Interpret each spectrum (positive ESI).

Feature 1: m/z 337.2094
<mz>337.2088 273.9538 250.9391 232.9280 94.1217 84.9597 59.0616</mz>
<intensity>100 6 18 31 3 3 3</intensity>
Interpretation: The ion is C16H30N2NaO4+. This ion alone may not settle the call. Eluted at 4.5 min.

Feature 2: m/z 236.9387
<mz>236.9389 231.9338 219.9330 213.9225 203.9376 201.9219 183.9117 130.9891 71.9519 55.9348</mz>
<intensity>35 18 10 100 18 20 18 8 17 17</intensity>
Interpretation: Likely inorganic or metal-containing ion. Eluted at 4.6 min.

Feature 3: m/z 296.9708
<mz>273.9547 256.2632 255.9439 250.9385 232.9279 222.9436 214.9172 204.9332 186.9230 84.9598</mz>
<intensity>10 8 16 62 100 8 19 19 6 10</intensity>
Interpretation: Likely inorganic or metal-containing ion. Eluted at 4.6 min.

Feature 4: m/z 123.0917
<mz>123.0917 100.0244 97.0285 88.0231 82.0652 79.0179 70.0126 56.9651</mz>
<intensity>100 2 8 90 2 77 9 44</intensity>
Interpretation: Best ion formula, uncertain: C7H11N2+. This spectrum alone may not be enough to confirm it. Some main peaks are unassigned, so the spectrum may be mixed. Eluted at 4.5 min.

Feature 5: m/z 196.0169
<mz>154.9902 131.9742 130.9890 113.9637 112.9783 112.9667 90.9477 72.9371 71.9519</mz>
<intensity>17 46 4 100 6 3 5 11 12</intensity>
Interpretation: Likely inorganic or metal-containing ion. Eluted at 4.5 min.

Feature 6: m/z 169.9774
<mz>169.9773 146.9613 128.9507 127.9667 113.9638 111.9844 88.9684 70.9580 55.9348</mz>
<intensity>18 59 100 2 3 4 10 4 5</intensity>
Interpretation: Likely inorganic or metal-containing ion. Eluted at 4.5 min.

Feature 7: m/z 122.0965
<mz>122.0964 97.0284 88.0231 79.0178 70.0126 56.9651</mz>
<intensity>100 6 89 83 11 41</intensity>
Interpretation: Best ion formula, uncertain: C8H12N+. May be an in-source fragment. Some main peaks are unassigned, so the spectrum may be mixed. Eluted at 4.5 min.

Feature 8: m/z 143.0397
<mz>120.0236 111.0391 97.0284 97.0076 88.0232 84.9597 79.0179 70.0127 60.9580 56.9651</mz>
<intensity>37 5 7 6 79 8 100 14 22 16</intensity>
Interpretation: No annotation. Eluted at 4.6 min.

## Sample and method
Source given for the study: Mammalia
Mass spectrometer: Q Exactive
Method: LC-MS/MS, Q Exactive, DDA
Material: in vitro digested food
Extract: 50% methanol
Project: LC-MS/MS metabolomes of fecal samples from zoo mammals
Keywords: Feces
